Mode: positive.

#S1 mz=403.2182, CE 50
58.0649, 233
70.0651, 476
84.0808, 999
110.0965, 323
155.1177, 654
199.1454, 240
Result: C17H31N4O7+; most likely C17H30N4O7 as [M+H]+. No structure assigned. A better scan would help confirm this. Retention time: 620 s.

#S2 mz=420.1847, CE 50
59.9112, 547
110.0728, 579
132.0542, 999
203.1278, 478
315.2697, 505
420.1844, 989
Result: C17H27N5NaO6+; most likely C17H27N5O6 as [M+Na]+. No structure assigned. A better scan would help confirm this. Retention time: 625 s.

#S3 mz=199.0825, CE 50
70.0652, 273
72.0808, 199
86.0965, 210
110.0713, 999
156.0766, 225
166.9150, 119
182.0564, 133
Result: [M+H]+ of C7H10N4O3; best candidate, uncertain: 2-(carbamoylamino)-3-(1H-imidazol-5-yl)propanoic acid, NC(=O)NC(Cc1cnc[nH]1)C(=O)O. Class: Carboxylic acids and derivatives. Retention time: 625 s.
Candidates for C7H10N4O3 [M+H]+, with the chance of each: 2-(carbamoylamino)-3-(1H-imidazol-5-yl)propanoic acid, NC(=O)NC(Cc1cnc[nH]1)C(=O)O 0.68; none of these 0.32

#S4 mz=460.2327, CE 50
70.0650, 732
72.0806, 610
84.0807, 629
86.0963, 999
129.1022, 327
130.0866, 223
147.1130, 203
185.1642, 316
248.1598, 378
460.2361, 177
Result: Ion formula probably C18H34N7O5S+. The spectrum may be mixed. Retention time: 626 s.
Candidates for C18H33N7O5S [M+H]+, with the chance of each: CSCCC(N)C(=O)NCC(=O)N1CCCC1C(=O)NC(CCCNC(=N)N)C(=O)O (in silico) 0.15; none of these 0.85

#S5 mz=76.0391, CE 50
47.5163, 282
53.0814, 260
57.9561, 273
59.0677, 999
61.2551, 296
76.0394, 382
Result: Ion formula probably C2H6NO2+. A better scan would help confirm this. Some main peaks are unassigned, so the spectrum may be mixed. Retention time: 631 s.

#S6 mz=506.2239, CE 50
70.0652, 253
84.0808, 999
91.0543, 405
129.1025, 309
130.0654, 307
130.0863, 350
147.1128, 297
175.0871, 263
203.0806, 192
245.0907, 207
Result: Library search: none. No formula scored well. Fragments with one fitting formula: 130.0863 C6H12NO2+, 130.0654 C9H8N+, 129.1025 C6H13N2O+, 91.0543 C7H7+, 84.0808 C5H10N+. Possible markers: 130.0654 (indole methylene), 91.0543 (benzyl or tropylium), 84.0808 (lysine or pipecolate immonium). Retention time: 629 s.

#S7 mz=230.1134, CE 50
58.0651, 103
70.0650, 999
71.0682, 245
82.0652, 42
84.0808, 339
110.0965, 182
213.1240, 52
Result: Tentatively prolylasparagine, NC(=O)CC(NC(=O)C1CCCN1)C(=O)O or a related isomer (C9H15N3O4, [M+H]+). The spectrum may be mixed. Retention time: 632 s.
Candidates for C9H15N3O4 [M+H]+, with the chance of each: prolylasparagine, NC(=O)CC(NC(=O)C1CCCN1)C(=O)O 0.52; none of these 0.48

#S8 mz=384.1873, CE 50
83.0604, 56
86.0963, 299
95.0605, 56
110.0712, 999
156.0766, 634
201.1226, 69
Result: Tentatively CC(C)CC(NC(=O)C(N)Cc1cnc[nH]1)C(=O)NC(CC(=O)O)C(=O)O or a related isomer (C16H25N5O6, [M+H]+). Class: Polypeptides. Retention time: 630 s.
Candidates for C16H25N5O6 [M+H]+, with the chance of each: CC(C)CC(NC(=O)C(N)Cc1cnc[nH]1)C(=O)NC(CC(=O)O)C(=O)O 0.11; CCC(C)C(NC(=O)C(N)Cc1cnc[nH]1)C(=O)NC(CC(=O)O)C(=O)O 0.06; none of these 0.83

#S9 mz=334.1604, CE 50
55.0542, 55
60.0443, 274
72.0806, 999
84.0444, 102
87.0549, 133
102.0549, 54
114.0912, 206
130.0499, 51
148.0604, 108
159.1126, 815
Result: Tentatively Ser-Val-Glu, CC(C)C(NC(=O)C(N)CO)C(=O)NC(CCC(=O)O)C(=O)O or a related isomer (C13H23N3O7, [M+H]+). Retention time: 619 s.
Candidates for C13H23N3O7 [M+H]+, with the chance of each: Ser-Val-Glu, CC(C)C(NC(=O)C(N)CO)C(=O)NC(CCC(=O)O)C(=O)O 0.58; none of these 0.42

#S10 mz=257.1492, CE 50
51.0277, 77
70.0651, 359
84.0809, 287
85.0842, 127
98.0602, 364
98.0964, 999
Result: C12H21N2O4+; most likely C12H20N2O4 as [M+H]+. No structure assigned. The spectrum may be mixed. Retention time: 627 s.
Candidates for C12H20N2O4 [M+H]+, with the chance of each: CCC(C)C(NC(=O)CN1CCCC1=O)C(=O)O 0.10; CC(C)CC(NC(=O)C1CCCN1C=O)C(=O)O (in silico) 0.06; CCC(C)C(NC(=O)C1CCCN1C=O)C(=O)O (in silico) 0.05; CC(C)CC(NC(=O)CN1CCCC1=O)C(=O)O 0.03; none of these 0.76

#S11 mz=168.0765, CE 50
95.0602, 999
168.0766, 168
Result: Likely Spinacine, O=C(O)C1Cc2[nH]cnc2CN1 (C7H9N3O2, [M+H]+). Class: Carboxylic acids and derivatives. Retention time: 624 s.
Candidates for C7H9N3O2 [M+H]+, with the chance of each: Spinacine, O=C(O)C1Cc2[nH]cnc2CN1 0.86; none of these 0.14

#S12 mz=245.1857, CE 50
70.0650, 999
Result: C12H25N2O3+; most likely C12H24N2O3 as [M+H]+. No structure assigned. A better scan would help confirm this. The spectrum may be mixed. Retention time: 620 s.

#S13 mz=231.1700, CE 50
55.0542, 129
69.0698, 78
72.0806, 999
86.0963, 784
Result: Tentatively ValylIsoleucine, CCC(C)C(NC(=O)C(N)C(C)C)C(=O)O or a related isomer (C11H22N2O3, [M+H]+). Retention time: 622 s.

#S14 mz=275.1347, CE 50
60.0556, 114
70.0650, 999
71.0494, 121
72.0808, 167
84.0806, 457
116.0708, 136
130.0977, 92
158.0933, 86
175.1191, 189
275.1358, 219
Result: Tentatively 5-carbamimidamido-2-(3-carboxypropanoylamino)pentanoic acid, NC(N)=NCCCC(NC(=O)CCC(=O)O)C(=O)O or a related isomer (C10H18N4O5, [M+H]+). Class: Carboxylic acids and derivatives. Retention time: 631 s.

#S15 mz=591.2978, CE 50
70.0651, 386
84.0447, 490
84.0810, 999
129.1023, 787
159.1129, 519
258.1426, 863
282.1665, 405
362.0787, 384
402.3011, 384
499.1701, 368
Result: C24H43N6O11+; most likely C24H42N6O11 as [M+H]+. No structure assigned. Retention time: 619 s.

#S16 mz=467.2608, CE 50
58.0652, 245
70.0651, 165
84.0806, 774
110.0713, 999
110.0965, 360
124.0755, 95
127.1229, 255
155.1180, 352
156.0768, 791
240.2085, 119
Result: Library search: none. Ranked ion formulas (unconfirmed): C21H35N6O6+ 0.82. Top candidate: [M+H]+ of C21H34N6O6. Fragments with one fitting formula: 156.0768 C6H10N3O2+, 155.1180 C8H15N2O+, 110.0965 C7H12N+, 110.0713 C5H8N3+, 84.0806 C5H10N+. Possible markers: 110.0713 (histidine immonium), 84.0806 (lysine or pipecolate immonium). Retention time: 632 s.

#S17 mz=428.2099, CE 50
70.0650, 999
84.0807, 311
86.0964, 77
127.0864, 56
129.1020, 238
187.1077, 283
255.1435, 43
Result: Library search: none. No formula scored well. Fragments with one fitting formula: 129.1020 C6H13N2O+, 127.0864 C6H11N2O+, 86.0964 C5H12N+, 84.0807 C5H10N+, 70.0650 C4H8N+. Possible markers: 84.0807 (lysine or pipecolate immonium), 70.0650 (proline immonium). The spectrum may be mixed. Retention time: 626 s.

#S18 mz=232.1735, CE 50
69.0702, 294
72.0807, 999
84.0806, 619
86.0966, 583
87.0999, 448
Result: Tentatively ValylIsoleucine, CCC(C)C(NC(=O)C(N)C(C)C)C(=O)O or a related isomer (C11H22N2O3, [M+H]+). The selected precursor is its M+1 isotope peak. Retention time: 628 s.

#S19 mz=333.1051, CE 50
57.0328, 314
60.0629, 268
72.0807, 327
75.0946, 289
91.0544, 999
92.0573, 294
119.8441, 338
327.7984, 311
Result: Likely tyrosylglutamic acid, NC(Cc1ccc(O)cc1)C(=O)NC(CCC(=O)O)C(=O)O or a close isomer (C14H18N2O6, [M+Na]+). Another ion of the same compound would help confirm this. Retention time: 620 s.

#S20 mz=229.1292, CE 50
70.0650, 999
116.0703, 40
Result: Likely CC1NC(=NCCCC(N)C(=O)O)N=C1O (C9H16N4O3, [M+H]+). The spectrum may be mixed. Retention time: 630 s.
Candidates for C9H16N4O3 [M+H]+, with the chance of each: CC1NC(=NCCCC(N)C(=O)O)N=C1O 0.87; none of these 0.13

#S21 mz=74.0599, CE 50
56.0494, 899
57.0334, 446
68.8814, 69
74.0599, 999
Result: Ion formula C3H8NO+; adduct and structure open. A better scan would help confirm this. Retention time: 630 s.
Candidates for C3H7NO [M+H]+, with the chance of each: 2-aminoprop-2-en-1-ol, C=C(N)CO 0.25; Propanamide, CCC(N)=O 0.11; N-Methylacetamide, CNC(C)=O 0.08; 3-aminoprop-2-en-1-ol, NC=CCO 0.06; none of these 0.50

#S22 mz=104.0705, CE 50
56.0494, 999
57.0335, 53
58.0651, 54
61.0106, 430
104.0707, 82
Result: C4H10NO2+; most likely C4H9NO2 as [M+H]+. No structure assigned. Retention time: 632 s.
Candidates for C4H9NO2 [M+H]+, with the chance of each: (3-aminooxetan-3-yl)methanol, NC1(CO)COC1 0.11; none of these 0.89

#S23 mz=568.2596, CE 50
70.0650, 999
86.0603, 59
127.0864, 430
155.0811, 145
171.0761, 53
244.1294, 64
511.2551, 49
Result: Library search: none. No formula scored well. Fragments with one fitting formula: 171.0761 C7H11N2O3+, 155.0811 C7H11N2O2+, 127.0864 C6H11N2O+, 86.0603 C4H8NO+, 70.0650 C4H8N+. Possible markers: 70.0650 (proline immonium). The spectrum may be mixed. Retention time: 619 s.

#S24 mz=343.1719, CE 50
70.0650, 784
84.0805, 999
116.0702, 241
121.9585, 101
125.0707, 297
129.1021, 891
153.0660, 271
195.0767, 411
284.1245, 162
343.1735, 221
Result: Ion formula probably C13H23N6O5+. This spectrum alone may not be enough to confirm it. The spectrum may be mixed. Retention time: 622 s.

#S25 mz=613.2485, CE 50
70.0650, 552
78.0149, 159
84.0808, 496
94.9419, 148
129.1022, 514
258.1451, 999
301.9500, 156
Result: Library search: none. No formula scored well. Fragments with one fitting formula: 129.1022 C6H13N2O+, 84.0808 C5H10N+, 70.0650 C4H8N+. Possible markers: 84.0808 (lysine or pipecolate immonium), 70.0650 (proline immonium). Retention time: 621 s.

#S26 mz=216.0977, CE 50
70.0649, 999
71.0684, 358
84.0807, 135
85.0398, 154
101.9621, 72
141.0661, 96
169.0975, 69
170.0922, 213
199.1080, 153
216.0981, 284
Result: Ion formula probably C8H14N3O4+. The spectrum may be mixed. Retention time: 621 s.

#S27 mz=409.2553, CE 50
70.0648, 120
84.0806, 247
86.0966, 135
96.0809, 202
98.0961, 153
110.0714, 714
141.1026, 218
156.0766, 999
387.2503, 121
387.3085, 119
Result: Ion formula probably C19H33N6O4+. Retention time: 626 s.

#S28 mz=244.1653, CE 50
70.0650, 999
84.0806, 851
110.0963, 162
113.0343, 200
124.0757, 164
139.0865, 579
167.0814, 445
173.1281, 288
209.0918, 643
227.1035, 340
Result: C11H22N3O3+; most likely C11H21N3O3 as [M+H]+. No structure assigned. Class: Carboxylic acids and derivatives. A better scan would help confirm this. The spectrum may be mixed. Retention time: 630 s.
Candidates for C11H21N3O3 [M+H]+, with the chance of each: prolyllysine, NCCCCC(NC(=O)C1CCCN1)C(=O)O 0.13; N6-Prolyl-Lysine, NC(CCCCNC(=O)C1CCCN1)C(=O)O 0.04; none of these 0.83

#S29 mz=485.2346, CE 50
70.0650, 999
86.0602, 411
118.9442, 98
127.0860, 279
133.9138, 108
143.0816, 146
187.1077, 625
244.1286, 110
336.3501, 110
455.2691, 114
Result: C20H33N6O8+; most likely C20H32N6O8 as [M+H]+. No structure assigned. Class: Polypeptides. Retention time: 627 s.

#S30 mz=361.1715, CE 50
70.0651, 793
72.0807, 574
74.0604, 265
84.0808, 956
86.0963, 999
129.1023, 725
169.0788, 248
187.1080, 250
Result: Ion formula probably C14H25N4O7+. This spectrum alone may not be enough to confirm it. Retention time: 626 s.

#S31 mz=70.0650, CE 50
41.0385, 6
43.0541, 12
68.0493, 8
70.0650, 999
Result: Ion formula C4H8N+; adduct and structure open. May be an in-source fragment. Retention time: 632 s.

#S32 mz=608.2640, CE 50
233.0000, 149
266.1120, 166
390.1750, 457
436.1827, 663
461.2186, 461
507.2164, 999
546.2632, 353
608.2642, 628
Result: C24H39N7NaO10+; most likely C24H39N7O10 as [M+Na]+. No structure assigned. Retention time: 628 s.

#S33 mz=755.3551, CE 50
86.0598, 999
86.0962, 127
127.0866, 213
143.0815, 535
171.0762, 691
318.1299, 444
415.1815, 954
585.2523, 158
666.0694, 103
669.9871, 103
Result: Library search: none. Ranked ion formulas (unconfirmed): C39H50F3N6O4S+ 0.32. Fragments with one fitting formula: 171.0762 C7H11N2O3+, 143.0815 C6H11N2O2+, 127.0866 C6H11N2O+, 86.0962 C5H12N+, 86.0598 C4H8NO+. Retention time: 624 s.

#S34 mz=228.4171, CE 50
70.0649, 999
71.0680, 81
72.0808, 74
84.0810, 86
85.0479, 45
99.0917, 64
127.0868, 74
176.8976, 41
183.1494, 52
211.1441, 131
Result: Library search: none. No formula scored well. Retention time: 621 s.

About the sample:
Organism or sample type: Escherichia coli
Instrument: Thermo Orbitrap Exploris 240
Treatment: untreated growth control
Time: 2 h
Strain: clinical isolate
Material: culture supernatant
Sample: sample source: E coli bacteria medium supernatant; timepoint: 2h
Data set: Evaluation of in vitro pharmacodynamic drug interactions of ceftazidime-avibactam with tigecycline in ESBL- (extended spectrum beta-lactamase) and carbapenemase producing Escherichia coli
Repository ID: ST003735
